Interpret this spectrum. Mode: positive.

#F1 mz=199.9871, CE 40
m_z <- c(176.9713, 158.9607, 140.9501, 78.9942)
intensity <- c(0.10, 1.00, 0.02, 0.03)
ann <- c(NA, "CH5O5P2+ (C2H3N lost)", NA, NA)
Interpretation: Tentative composition C3H8NO5P2+. Estimated probability 0.51. Retention time: 690 s.

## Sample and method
Mass spectrometer: Thermo Q Exactive HF-X Orbitrap
Run type: pooled QC
Method: data-dependent MS/MS, positive mode
This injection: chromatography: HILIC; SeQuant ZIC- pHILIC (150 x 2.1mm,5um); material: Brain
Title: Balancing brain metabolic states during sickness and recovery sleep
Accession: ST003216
